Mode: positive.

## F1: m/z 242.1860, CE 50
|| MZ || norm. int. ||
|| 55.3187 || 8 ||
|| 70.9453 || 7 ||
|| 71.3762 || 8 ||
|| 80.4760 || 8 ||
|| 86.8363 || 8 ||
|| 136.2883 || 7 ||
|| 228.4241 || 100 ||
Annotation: Composition C12H24N3O2+; not identified further. A better scan would help confirm this. Much of the strong signal is not assigned to this ion. The spectrum may be mixed. RT = 230 s

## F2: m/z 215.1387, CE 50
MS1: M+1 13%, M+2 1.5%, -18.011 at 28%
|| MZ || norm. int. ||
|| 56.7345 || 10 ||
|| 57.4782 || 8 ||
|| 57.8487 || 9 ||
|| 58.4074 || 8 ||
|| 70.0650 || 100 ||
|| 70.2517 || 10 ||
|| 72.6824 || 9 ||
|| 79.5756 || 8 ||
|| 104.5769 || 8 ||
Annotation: [M+H]+ of C10H18N2O3; probably H-Pro-Val-OH, CC(C)C(NC(=O)C1CCCN1)C(=O)O or a near isomer. Class: Carboxylic acids and derivatives. A better scan would help confirm this. (p = 0.73). RT = 228 s.
Annotated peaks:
- 70.0650 C4H8N+
Ranked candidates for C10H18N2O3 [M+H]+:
- H-Pro-Val-OH, CC(C)C(NC(=O)C1CCCN1)C(=O)O: 73%
- something else: 27%

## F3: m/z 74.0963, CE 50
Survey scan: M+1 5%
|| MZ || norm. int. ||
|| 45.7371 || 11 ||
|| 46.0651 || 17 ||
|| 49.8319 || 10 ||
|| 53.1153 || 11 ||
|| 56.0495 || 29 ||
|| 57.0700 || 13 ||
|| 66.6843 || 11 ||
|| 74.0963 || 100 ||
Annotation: Composition C4H12N+; not identified further. RT = 227 s

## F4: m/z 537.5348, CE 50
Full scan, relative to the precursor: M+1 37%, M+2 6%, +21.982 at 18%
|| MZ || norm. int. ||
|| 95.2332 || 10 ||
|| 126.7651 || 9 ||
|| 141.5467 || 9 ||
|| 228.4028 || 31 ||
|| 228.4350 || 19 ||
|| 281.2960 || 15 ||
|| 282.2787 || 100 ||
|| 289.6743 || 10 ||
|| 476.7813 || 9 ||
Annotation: C34H69N2O2+; most likely C34H68N2O2 as [M+H]+. No structure assigned. Class: Fatty Acyls. (p = 0.72). RT = 227 s.
Annotated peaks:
- 282.2787 C18H36NO+
- 281.2960 C18H37N2+
Ranked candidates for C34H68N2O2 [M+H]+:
- N-[2-(hexadecanoylamino)ethyl]hexadecanamide, CCCCCCCCCCCCCCCC(=O)NCCNC(=O)CCCCCCCCCCCCCCC: 35%
- 2-hexyl-N-[2-(2-hexyldecanoylamino)ethyl]decanamide, CCCCCCCCC(CCCCCC)C(=O)NCCNC(=O)C(CCCCCC)CCCCCCCC: 6%
- something else: 59%

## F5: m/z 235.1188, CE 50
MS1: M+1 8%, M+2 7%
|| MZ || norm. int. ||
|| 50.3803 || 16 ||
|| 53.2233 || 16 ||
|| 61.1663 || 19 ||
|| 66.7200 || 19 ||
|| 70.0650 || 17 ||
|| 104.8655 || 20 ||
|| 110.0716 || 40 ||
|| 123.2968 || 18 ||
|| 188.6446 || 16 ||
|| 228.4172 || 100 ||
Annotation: Likely Cyclo(his-pro), O=C1C(Cc2cnc[nH]2)N=C(O)C2CCCN12 (C11H14N4O2, [M+H]+). Much of the strong signal is not assigned to this ion. RT = 237 s

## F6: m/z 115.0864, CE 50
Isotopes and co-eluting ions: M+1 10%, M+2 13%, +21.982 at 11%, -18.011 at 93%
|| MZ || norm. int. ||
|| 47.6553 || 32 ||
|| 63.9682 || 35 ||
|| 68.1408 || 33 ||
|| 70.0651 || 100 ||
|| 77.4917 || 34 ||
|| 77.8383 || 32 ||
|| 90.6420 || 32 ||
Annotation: Composition C5H11N2O+; not identified further. A better scan would help confirm this. Much of the strong signal is not assigned to this ion. RT = 232 s

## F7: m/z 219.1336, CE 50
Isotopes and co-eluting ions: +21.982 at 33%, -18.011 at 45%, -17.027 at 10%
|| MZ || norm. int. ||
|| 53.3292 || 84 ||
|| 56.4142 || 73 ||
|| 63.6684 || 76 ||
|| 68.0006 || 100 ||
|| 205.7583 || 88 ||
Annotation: Composition C9H19N2O4+; not identified further. A better scan would help confirm this. Much of the strong signal is not assigned to this ion. RT = 233 s

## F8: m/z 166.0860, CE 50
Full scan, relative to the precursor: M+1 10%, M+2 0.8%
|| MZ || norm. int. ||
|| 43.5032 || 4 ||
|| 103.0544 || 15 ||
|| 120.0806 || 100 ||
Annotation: C9H12NO2+; most likely C9H11NO2 as [M+H]+. No structure assigned. A better scan would help confirm this. (p = 0.78). RT = 234 s.
Annotated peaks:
- 120.0806 C8H10N+
- 103.0544 C8H7+
Ranked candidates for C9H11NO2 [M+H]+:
- Phenylalanine, NC(Cc1ccccc1)C(=O)O: 23%
- something else: 77%

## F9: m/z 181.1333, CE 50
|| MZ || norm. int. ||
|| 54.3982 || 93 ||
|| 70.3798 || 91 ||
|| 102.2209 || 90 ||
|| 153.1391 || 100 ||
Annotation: Composition C10H17N2O+; not identified further. A better scan would help confirm this. Much of the strong signal is not assigned to this ion. The spectrum may be mixed. RT = 228 s

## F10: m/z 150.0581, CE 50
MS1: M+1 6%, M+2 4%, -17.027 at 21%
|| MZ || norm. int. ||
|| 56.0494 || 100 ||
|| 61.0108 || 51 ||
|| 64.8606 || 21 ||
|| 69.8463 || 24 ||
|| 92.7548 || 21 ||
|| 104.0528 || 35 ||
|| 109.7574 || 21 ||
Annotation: Composition C5H12NO2S+; not identified further. (p = 1.00). RT = 227 s.
Annotated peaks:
- 104.0528 C4H10NS+
- 61.0108 C2H5S+
- 56.0494 C3H6N+
Ranked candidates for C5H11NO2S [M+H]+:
- Methionine, CSCCC(N)C(=O)O: 32%
- something else: 68%

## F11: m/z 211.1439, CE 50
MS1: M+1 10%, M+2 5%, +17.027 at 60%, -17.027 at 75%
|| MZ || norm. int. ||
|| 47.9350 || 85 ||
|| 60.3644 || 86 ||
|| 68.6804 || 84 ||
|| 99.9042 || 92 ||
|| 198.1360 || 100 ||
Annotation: Ion formula probably C11H19N2O2+. Much of the strong signal is not assigned to this ion. RT = 233 s

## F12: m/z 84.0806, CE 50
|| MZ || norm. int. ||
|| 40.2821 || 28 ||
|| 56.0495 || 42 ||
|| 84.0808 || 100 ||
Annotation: C5H10N+; most likely C5H9N as [M+H]+. No structure assigned. A better scan would help confirm this. (p = 0.82) The spectrum may be mixed. RT = 226 s.
Annotated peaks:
- 84.0808 precursor
- 56.0495 C3H6N+
Ranked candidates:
- Pentanenitrile, CCCCC#N as [M+H]+: 17%
- Prolinol, OCC1CCCN1 as [M+H-H2O]+: 3%
- something else: 80%

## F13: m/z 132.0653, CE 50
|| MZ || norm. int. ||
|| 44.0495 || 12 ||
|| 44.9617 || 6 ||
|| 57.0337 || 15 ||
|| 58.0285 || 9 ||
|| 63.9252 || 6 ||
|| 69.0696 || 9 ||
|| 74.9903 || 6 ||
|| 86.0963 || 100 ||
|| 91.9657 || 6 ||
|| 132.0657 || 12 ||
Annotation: Ion formula probably C5H10NO3+. A better scan would help confirm this. Much of the strong signal is not assigned to this ion. The spectrum may be mixed. RT = 228 s

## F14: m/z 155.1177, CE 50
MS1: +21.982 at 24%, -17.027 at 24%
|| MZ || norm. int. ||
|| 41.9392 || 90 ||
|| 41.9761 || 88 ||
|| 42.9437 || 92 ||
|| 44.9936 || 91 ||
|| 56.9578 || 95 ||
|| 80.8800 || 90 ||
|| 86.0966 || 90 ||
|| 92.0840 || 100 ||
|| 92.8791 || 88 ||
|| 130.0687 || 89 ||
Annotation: Composition C8H15N2O+; not identified further. A better scan would help confirm this. Much of the strong signal is not assigned to this ion. RT = 227 s

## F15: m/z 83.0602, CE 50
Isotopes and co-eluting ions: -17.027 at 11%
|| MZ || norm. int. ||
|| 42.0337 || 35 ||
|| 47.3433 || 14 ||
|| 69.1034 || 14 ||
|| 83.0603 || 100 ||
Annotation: Composition C4H7N2+; not identified further. Possibly formed in the source. (p = 0.95). RT = 225 s.
Annotated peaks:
- 83.0603 precursor
- 42.0337 C2H4N+

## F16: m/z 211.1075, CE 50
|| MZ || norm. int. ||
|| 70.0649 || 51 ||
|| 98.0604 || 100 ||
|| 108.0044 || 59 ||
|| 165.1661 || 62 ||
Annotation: Ion formula probably C10H15N2O3+. (p = 0.89) The spectrum may be mixed. RT = 229 s.
Annotated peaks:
- 98.0604 C5H8NO+
- 70.0649 C4H8N+

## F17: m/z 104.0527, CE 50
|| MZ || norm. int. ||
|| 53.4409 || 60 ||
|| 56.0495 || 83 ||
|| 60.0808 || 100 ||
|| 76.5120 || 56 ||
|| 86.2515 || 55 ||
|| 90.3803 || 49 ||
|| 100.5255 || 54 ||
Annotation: Composition C4H10NS+; not identified further. A better scan would help confirm this. The spectrum may be mixed. RT = 231 s

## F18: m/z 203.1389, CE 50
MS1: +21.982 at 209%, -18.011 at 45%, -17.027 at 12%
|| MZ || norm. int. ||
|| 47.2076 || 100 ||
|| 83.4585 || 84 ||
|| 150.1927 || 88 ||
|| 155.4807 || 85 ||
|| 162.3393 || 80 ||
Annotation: Ion formula probably C9H19N2O3+. A better scan would help confirm this. Much of the strong signal is not assigned to this ion. RT = 225 s

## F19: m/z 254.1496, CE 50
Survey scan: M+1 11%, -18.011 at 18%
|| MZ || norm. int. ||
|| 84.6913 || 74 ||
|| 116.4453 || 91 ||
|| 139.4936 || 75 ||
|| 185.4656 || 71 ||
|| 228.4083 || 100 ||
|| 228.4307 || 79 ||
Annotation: Composition C12H20N3O3+; not identified further. A better scan would help confirm this. Much of the strong signal is not assigned to this ion. RT = 228 s

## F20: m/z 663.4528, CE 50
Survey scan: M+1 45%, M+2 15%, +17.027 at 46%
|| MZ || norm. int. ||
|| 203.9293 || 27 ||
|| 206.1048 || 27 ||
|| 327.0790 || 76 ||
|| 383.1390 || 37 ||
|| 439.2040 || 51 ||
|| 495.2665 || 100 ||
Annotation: [M+H]+ of C42H63O4P; probably Tris(2,4-di-tert-butylphenyl)phosphate, CC(C)(C)c1ccc(OP(=O)(Oc2ccc(C(C)(C)C)cc2C(C)(C)C)Oc2ccc(C(C)(C)C)cc2C(C)(C)C)c(C(C)(C)C)c1 or a near isomer. Class: Organic phosphoric acids and derivatives. (p = 0.79). RT = 230 s.
Annotated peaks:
- 495.2665 C30H40O4P+
- 439.2040 C26H32O4P+
- 327.0790 C18H16O4P+
Ranked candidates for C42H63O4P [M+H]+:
- Tris(2,4-di-tert-butylphenyl)phosphate, CC(C)(C)c1ccc(OP(=O)(Oc2ccc(C(C)(C)C)cc2C(C)(C)C)Oc2ccc(C(C)(C)C)cc2C(C)(C)C)c(C(C)(C)C)c1: 41%
- tris(3,5-ditert-butylphenyl) phosphate, CC(C)(C)c1cc(OP(=O)(Oc2cc(C(C)(C)C)cc(C(C)(C)C)c2)Oc2cc(C(C)(C)C)cc(C(C)(C)C)c2)cc(C(C)(C)C)c1: 3%
- something else: 56%

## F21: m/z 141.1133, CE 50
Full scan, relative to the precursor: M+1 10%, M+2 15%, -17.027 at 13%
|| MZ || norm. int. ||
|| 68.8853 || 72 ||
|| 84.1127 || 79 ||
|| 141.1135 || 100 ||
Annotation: Composition C6H13N4+; not identified further. A better scan would help confirm this. Much of the strong signal is not assigned to this ion. RT = 231 s

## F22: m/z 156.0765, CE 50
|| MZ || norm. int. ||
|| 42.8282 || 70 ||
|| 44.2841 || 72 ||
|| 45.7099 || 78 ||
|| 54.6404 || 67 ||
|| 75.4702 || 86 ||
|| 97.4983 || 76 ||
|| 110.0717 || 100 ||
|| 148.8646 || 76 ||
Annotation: Composition C6H10N3O2+; not identified further. A better scan would help confirm this. Much of the strong signal is not assigned to this ion. The spectrum may be mixed. RT = 233 s

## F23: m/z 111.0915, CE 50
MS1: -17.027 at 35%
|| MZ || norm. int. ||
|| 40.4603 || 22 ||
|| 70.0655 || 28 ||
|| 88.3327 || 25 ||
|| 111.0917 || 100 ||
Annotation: Composition C6H11N2+; not identified further. This ion alone may not settle the call. RT = 227 s

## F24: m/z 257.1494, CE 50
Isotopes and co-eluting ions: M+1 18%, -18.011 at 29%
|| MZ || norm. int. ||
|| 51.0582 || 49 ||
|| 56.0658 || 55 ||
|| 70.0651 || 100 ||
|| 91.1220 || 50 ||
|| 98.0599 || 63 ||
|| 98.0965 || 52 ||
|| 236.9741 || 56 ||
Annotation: C12H21N2O4+; most likely C12H20N2O4 as [M+H]+. No structure assigned. Class: Carboxylic acids and derivatives. A better scan would help confirm this. (p = 0.71). RT = 229 s.
Annotated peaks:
- 98.0965 C6H12N+
- 98.0599 C5H8NO+
- 70.0651 C4H8N+
Ranked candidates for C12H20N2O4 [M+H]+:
- CCC(C)C(NC(=O)CN1CCCC1=O)C(=O)O: 9%
- CC(C)CC(NC(=O)C1CCCN1C=O)C(=O)O (in silico): 5%
- CCC(C)C(NC(=O)C1CCCN1C=O)C(=O)O (in silico): 5%
- CC(C)CC(NC(=O)CN1CCCC1=O)C(=O)O: 3%
- something else: 78%

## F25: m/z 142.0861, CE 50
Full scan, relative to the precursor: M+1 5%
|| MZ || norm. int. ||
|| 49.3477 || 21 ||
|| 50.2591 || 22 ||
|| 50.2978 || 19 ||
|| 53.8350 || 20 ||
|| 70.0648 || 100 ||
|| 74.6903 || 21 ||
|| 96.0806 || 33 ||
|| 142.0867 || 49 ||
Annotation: Composition C7H12NO2+; not identified further. (p = 1.00). RT = 230 s.
Annotated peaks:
- 142.0867 precursor
- 96.0806 C6H10N+
- 70.0648 C4H8N+
Ranked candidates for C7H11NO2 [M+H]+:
- CC1OC(=O)C2CCCN12: 14%
- something else: 86%

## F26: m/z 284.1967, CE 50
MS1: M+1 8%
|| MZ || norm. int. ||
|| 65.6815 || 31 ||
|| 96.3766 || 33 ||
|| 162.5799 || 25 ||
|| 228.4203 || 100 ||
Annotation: Ion formula probably C14H26N3O3+. This ion alone may not settle the call. Much of the strong signal is not assigned to this ion. RT = 227 s

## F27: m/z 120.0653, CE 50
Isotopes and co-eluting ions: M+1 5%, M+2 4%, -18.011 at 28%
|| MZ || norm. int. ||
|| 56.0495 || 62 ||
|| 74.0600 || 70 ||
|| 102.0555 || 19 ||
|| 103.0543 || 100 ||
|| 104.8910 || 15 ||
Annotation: C4H10NO3+; most likely C4H9NO3 as [M+H]+. No structure assigned. Class: Carboxylic acids and derivatives. (p = 0.98). RT = 236 s.
Annotated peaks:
- 102.0555 C4H8NO2+
- 74.0600 C3H8NO+
- 56.0495 C3H6N+
Ranked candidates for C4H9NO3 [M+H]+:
- threonine, CC(O)C(N)C(=O)O: 33%
- Homoserine, NC(CCO)C(=O)O: 6%
- something else: 61%

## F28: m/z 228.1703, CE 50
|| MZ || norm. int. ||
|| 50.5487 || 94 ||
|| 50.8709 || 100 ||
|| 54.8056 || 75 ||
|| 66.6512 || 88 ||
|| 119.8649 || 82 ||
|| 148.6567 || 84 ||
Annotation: Composition C11H22N3O2+; not identified further. A better scan would help confirm this. The spectrum may be mixed. RT = 228 s

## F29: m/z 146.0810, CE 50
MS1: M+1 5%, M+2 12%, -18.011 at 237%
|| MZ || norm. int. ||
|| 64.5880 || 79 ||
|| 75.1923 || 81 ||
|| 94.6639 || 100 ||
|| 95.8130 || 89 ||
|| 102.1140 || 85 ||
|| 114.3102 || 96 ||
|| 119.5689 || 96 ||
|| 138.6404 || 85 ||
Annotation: Composition C6H12NO3+; not identified further. A better scan would help confirm this. Much of the strong signal is not assigned to this ion. RT = 230 s

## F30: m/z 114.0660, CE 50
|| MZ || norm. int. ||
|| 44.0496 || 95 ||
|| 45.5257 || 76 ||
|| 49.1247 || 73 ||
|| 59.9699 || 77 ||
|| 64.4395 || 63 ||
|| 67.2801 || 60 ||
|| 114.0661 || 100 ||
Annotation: Composition C4H8N3O+; not identified further. A better scan would help confirm this. Much of the strong signal is not assigned to this ion. The spectrum may be mixed. RT = 226 s

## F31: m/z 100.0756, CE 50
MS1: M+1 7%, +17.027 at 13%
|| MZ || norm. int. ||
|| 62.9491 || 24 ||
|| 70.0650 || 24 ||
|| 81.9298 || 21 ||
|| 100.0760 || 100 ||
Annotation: Ion formula probably C5H10NO+. RT = 226 s

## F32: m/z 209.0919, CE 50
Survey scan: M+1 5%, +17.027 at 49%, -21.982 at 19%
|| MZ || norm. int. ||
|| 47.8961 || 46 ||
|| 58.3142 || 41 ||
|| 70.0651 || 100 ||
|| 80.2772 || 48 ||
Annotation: Composition C10H13N2O3+; not identified further. A better scan would help confirm this. Much of the strong signal is not assigned to this ion. RT = 229 s

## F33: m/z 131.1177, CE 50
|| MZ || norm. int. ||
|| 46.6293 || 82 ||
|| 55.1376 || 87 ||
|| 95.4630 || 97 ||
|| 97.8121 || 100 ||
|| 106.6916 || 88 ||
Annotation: Composition C6H15N2O+; not identified further. A better scan would help confirm this. Much of the strong signal is not assigned to this ion. The spectrum may be mixed. RT = 227 s

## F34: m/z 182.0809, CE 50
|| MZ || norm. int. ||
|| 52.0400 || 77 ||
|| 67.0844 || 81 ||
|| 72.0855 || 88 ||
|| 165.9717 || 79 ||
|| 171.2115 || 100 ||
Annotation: Composition C9H12NO3+; not identified further. A better scan would help confirm this. Much of the strong signal is not assigned to this ion. The spectrum may be mixed. RT = 228 s

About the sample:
MS platform: Thermo Orbitrap Exploris 240
Run type: blank
Sample: material: Bacterial cells
Study: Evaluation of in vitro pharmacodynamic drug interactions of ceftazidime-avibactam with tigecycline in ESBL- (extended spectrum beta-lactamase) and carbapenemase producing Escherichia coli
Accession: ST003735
